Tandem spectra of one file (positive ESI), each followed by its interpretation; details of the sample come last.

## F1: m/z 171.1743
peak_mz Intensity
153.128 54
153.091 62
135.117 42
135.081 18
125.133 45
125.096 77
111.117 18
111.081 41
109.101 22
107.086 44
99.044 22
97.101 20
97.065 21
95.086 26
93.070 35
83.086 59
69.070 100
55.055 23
C11H23O+; most likely C11H22O as [M+H]+. No structure assigned. tR 20.0 min.

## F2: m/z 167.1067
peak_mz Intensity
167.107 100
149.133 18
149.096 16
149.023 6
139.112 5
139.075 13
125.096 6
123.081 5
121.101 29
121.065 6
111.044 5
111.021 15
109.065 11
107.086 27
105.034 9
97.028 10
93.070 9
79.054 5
C10H15O2+; most likely C10H14O2 as [M+H]+. No structure assigned. tR 20.2 min.
Annotated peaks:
79.054: C6H7+ (loss of C4H8O2)
93.070: C7H9+ (loss of C3H6O2)
97.028: C5H5O2+ (loss of C5H10)
105.034: C7H5O+ (loss of C3H10O)
107.086: C8H11+ (loss of C2H4O2)
109.065: C7H9O+ (loss of C3H6O)
111.044: C6H7O2+ (loss of C4H8)
121.065: C8H9O+ (loss of C2H6O)
121.101: C9H13+ (loss of CH2O2)
123.081: C8H11O+ (loss of C2H4O)
125.096: C8H13O+ (loss of C2H2O)
139.075: C8H11O2+ (loss of C2H4)
139.112: C9H15O+ (loss of CO)
149.096: C10H13O+ (loss of H2O)
167.107: C10H15O2+ (precursor)

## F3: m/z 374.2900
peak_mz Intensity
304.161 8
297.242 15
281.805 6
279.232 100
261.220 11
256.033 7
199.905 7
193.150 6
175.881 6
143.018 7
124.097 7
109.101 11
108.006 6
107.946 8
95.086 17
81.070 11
Best ion formula, uncertain: C20H40NO5+. tR 20.5 min.
Annotated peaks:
81.070: C6H9+
95.086: C7H11+
109.101: C8H13+
279.232: C18H31O2+ (loss of C2H9NO3)
297.242: C18H33O3+ (loss of C2H7NO2)

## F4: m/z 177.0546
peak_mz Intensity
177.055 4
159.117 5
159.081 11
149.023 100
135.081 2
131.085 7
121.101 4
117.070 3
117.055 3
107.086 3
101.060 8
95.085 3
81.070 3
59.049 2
Tentatively Monoethyl phthalate, CCOC(=O)c1ccccc1C(=O)O or a related isomer (C10H10O4, [M+H-H2O]+). tR 20.7 min.
Annotated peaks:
149.023: C8H5O3+ (loss of C2H4)
177.055: C10H9O3+ (precursor)
Ranked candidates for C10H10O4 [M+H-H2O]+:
27% Monoethyl phthalate, CCOC(=O)c1ccccc1C(=O)O
73% other

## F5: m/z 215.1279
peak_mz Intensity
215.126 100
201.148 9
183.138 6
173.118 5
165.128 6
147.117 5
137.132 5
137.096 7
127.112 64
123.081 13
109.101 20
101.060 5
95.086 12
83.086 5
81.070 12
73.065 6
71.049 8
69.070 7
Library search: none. Ranked ion formulas (unconfirmed): C11H19O4+ (91% of fragment height). Under C11H19O4+: main product ions: 173.118 C9H17O3+, 137.132 C10H17+, 137.096 C9H13O+, 127.112 C8H15O+, 123.081 C8H11O+, 109.101 C8H13+, 101.060 C5H9O2+, 95.086 C7H11+, 83.086 C6H11+, 81.070 C6H9+, 73.065 C4H9O+, 71.049 C4H7O+, 69.070 C5H9+. Precursor loses C6H10O4 to 69.070. tR 20.8 min.

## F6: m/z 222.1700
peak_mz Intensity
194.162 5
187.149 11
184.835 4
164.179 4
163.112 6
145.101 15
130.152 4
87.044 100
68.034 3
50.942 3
Best ion formula, uncertain: C10H24NO4+. tR 20.8 min.
Annotated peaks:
87.044: C4H7O2+ (loss of C6H17NO2)

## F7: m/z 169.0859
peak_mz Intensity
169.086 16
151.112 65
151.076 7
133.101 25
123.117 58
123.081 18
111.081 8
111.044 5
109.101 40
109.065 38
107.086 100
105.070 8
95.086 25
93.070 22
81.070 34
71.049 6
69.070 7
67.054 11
C9H13O3+; most likely C9H12O3 as [M+H]+. No structure assigned. tR 21.2 min.
Annotated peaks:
67.054: C5H7+ (loss of C4H6O3)
69.070: C5H9+ (loss of C4H4O3)
71.049: C4H7O+ (loss of C5H6O2)
81.070: C6H9+ (loss of C3H4O3)
93.070: C7H9+ (loss of C2H4O3)
95.086: C7H11+ (loss of C2H2O3)
105.070: C8H9+ (loss of CH2O2 + H2O)
107.086: C8H11+ (loss of CH2O3)
109.065: C7H9O+ (loss of C2H4O2)
111.044: C6H7O2+ (loss of C3H6O)
111.081: C7H11O+ (loss of C2H2O2)
123.081: C8H11O+ (loss of CH2O2)
151.076: C9H11O2+ (loss of H2O)
169.086: C9H13O3+ (precursor)

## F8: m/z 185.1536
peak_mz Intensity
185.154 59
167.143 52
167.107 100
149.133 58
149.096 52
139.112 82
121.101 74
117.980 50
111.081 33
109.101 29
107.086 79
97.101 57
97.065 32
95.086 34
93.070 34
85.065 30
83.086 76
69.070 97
Ion formula C11H21O2+; adduct and structure open. tR 21.2 min.
Annotated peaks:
69.070: C5H9+ (loss of C6H12O2)
83.086: C6H11+ (loss of C5H10O2)
85.065: C5H9O+ (loss of C6H12O)
93.070: C7H9+ (loss of C4H12O2)
95.086: C7H11+ (loss of C4H10O2)
97.065: C6H9O+ (loss of C5H12O)
97.101: C7H13+ (loss of C4H8O2)
107.086: C8H11+ (loss of C3H10O2)
109.101: C8H13+ (loss of C3H8O2)
111.081: C7H11O+ (loss of C4H10O)
121.101: C9H13+ (loss of C2H8O2)
139.112: C9H15O+ (loss of C2H6O)
149.133: C11H17+ (loss of 2 H2O)
167.143: C11H19O+ (loss of H2O)
185.154: C11H21O2+ (precursor)

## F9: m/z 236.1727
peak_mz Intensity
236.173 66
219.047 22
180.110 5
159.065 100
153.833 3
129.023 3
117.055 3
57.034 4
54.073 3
Best ion formula, uncertain: C15H23O2+. The selected precursor is its M+1 isotope peak. tR 21.2 min.

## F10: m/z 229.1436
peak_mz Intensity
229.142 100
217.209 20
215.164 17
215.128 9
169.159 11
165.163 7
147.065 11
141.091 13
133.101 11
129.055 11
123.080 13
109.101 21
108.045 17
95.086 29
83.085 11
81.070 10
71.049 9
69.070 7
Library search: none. Formula: undetermined. Precursor loses C6H10O4 to 83.085. Small ions: 169.159 C11H21O+, 147.065 C6H11O4+, 141.091 C8H13O2+, 129.055 C6H9O3+, 123.080 C8H11O+, 109.101 C8H13+, 95.086 C7H11+, 83.085 C6H11+, 81.070 C6H9+, 71.049 C4H7O+, 69.070 C5H9+. tR 21.3 min.

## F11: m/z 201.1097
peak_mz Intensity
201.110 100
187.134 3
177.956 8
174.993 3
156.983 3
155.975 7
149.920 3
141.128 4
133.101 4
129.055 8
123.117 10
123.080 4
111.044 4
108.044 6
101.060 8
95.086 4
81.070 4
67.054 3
Best ion formula, uncertain: C8H18NaO4+. The call may need more than this one scan. tR 21.8 min.

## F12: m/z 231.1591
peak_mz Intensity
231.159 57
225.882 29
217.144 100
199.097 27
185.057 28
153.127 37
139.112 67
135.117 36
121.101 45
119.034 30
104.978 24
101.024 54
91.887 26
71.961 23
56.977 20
C12H23O4+; most likely C12H22O4 as [M+H]+. No structure assigned. tR 21.9 min.
Annotated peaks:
101.024: C4H5O3+ (loss of C8H18O)
119.034: C4H7O4+ (loss of C8H16)
121.101: C9H13+ (loss of C3H10O4)
135.117: C10H15+ (loss of C2H8O4)
139.112: C9H15O+ (loss of C3H8O3)
153.127: C10H17O+ (loss of C2H6O3)
217.144: C11H21O4+ (loss of CH2)
231.159: C12H23O4+ (precursor)
Ranked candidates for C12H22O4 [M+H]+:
15% Dibutyl succinate, CCCCOC(=O)CCC(=O)OCCCC
4% 4-octoxy-4-oxobutanoic acid, CCCCCCCCOC(=O)CCC(=O)O
81% other

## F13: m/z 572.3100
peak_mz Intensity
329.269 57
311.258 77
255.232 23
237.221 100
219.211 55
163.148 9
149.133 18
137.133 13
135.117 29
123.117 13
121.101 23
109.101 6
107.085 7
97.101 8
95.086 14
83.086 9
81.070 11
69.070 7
Likely the lipid SQMG 16:1 (C25H46O11S, [M+NH4]+). tR 22.0 min.
Annotated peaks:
69.070: C5H9+
81.070: C6H9+
83.086: C6H11+
95.086: C7H11+
97.101: C7H13+
107.085: C8H11+
109.101: C8H13+
121.101: C9H13+
123.117: C9H15+
135.117: C10H15+
137.133: C10H17+
149.133: C11H17+
163.148: C12H19+
219.211: C16H27+
237.221: C16H29O+
255.232: C16H31O2+
311.258: C19H35O3+
329.269: C19H37O4+

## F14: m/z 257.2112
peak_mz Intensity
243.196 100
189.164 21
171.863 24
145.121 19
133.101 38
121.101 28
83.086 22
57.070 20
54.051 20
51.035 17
Best ion formula, uncertain: C15H29O3+. tR 22.1 min.
Annotated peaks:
57.070: C4H9+
83.086: C6H11+ (loss of C9H18O3)
121.101: C9H13+ (loss of C6H16O3)
133.101: C10H13+ (loss of C5H16O3)
189.164: C14H21+ (loss of CH8O3)
243.196: C14H27O3+ (loss of CH2)

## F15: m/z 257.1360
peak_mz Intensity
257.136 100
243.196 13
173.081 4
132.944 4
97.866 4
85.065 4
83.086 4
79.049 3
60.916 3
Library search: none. Formula: undetermined. Small ions: 85.065 C5H9O+, 83.086 C6H11+. tR 22.1 min.

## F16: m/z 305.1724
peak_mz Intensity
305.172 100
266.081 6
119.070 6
Best ion formula, uncertain: C16H26NaO4+. This ion alone may not settle the call. tR 22.1 min.
Annotated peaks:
119.070: C5H11O3+ (loss of C11H15NaO)
305.172: C16H26NaO4+ (precursor)

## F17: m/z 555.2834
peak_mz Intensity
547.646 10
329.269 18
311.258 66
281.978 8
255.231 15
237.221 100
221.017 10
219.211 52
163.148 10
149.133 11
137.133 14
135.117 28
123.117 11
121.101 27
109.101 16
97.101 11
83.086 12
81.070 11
C25H47O11S+; most likely C25H46O11S as [M+H]+. No structure assigned. Class: Glycerolipids. tR 22.5 min.
Annotated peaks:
81.070: C6H9+
83.086: C6H11+
97.101: C7H13+
109.101: C8H13+
121.101: C9H13+
123.117: C9H15+
135.117: C10H15+
137.133: C10H17+
149.133: C11H17+
163.148: C12H19+
219.211: C16H27+
237.221: C16H29O+
255.231: C16H31O2+
311.258: C19H35O3+
329.269: C19H37O4+

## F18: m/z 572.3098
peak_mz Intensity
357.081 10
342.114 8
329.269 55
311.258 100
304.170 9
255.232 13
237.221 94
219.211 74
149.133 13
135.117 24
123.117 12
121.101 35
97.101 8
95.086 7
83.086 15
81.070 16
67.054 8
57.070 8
Likely the lipid SQMG 16:1 (C25H46O11S, [M+NH4]+). tR 22.7 min.
Annotated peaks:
57.070: C4H9+
67.054: C5H7+
81.070: C6H9+
83.086: C6H11+
95.086: C7H11+
97.101: C7H13+
121.101: C9H13+
123.117: C9H15+
135.117: C10H15+
149.133: C11H17+
219.211: C16H27+
237.221: C16H29O+
255.232: C16H31O2+
304.170: C21H22NO+
311.258: C19H35O3+
329.269: C19H37O4+

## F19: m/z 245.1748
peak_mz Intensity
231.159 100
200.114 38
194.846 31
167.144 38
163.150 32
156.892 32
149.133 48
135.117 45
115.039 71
C13H25O4+; most likely C13H24O4 as [M+H]+. No structure assigned. tR 22.7 min.
Annotated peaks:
115.039: C5H7O3+ (loss of C8H18O)
135.117: C10H15+ (loss of C3H10O4)
149.133: C11H17+ (loss of C2H8O4)
167.144: C11H19O+ (loss of C2H6O3)
231.159: C12H23O4+ (loss of CH2)
Ranked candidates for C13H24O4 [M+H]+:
12% 11-acetyloxyundecanoic acid, CC(=O)OCCCCCCCCCCC(=O)O
4% 3-acetyloxy-8-methyldecanoic acid, CCC(C)CCCCC(CC(=O)O)OC(C)=O
84% other

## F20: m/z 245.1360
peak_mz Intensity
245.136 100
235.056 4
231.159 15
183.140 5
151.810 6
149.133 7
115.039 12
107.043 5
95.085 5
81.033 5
Best ion formula, uncertain: C10H22NaO5+. This ion alone may not settle the call. tR 22.7 min.

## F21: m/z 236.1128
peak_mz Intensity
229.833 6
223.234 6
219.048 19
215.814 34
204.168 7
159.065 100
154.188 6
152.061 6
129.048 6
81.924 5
[M+NH4]+ of C9H14O6; best candidate, uncertain: triacetin, CC(=O)OCC(COC(C)=O)OC(C)=O. tR 22.8 min.
Annotated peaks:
159.065: C7H11O4+ (loss of C2H7NO2)
Ranked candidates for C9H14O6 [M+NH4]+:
52% triacetin, CC(=O)OCC(COC(C)=O)OC(C)=O
48% other

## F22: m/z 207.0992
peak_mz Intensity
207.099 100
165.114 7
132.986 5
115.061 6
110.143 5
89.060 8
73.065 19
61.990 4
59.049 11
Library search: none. Formula: undetermined. Small ions: 89.060 C4H9O2+, 73.065 C4H9O+, 59.049 C3H7O+. Commonly read as 89.060 (polyethylene glycol unit), though other structures fit. tR 23.2 min.

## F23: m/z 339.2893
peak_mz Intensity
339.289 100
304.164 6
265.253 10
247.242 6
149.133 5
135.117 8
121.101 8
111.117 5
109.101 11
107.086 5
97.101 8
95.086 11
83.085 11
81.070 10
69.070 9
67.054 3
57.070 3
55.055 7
Ion formula C21H39O3+; adduct and structure open. Class: Glycerolipids. A better scan would help confirm this. tR 23.4 min.
Annotated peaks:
55.055: C4H7+
57.070: C4H9+
67.054: C5H7+
69.070: C5H9+
81.070: C6H9+
83.085: C6H11+
95.086: C7H11+
97.101: C7H13+
107.086: C8H11+
109.101: C8H13+
111.117: C8H15+
121.101: C9H13+
135.117: C10H15+
149.133: C11H17+ (loss of C10H22O3)
247.242: C18H31+ (loss of C3H8O3)
265.253: C18H33O+ (loss of C3H6O2)
339.289: C21H39O3+ (precursor)

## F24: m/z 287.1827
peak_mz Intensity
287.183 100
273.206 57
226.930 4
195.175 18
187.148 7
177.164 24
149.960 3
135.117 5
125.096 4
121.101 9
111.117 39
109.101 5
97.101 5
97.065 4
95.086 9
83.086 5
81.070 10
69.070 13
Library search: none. Formula: undetermined. Small ions: 135.117 C10H15+, 121.101 C9H13+, 111.117 C8H15+, 109.101 C8H13+, 97.101 C7H13+, 95.086 C7H11+, 83.086 C6H11+, 81.070 C6H9+, 69.070 C5H9+. tR 23.5 min.

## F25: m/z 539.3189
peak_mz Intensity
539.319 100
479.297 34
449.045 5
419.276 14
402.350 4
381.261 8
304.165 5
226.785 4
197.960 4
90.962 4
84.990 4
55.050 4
Best ion formula, uncertain: C27H48NaO9+. tR 23.6 min.
Annotated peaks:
84.990: CH2NaO3+
304.165: C16H25NaO4+•
381.261: C20H38NaO5+ (loss of C7H10O4)
419.276: C23H40NaO5+ (loss of C4H8O4)
479.297: C25H44NaO7+ (loss of C2H4O2)
539.319: C27H48NaO9+ (precursor)

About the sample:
MS platform: Q Exactive HF
Run type: blank
Method: positive mode LC-MS/MS, Q Exactive HF
Title: DOM Interlab-LCMS 2021 - Lab24
Tags: InterLab Study, DOM
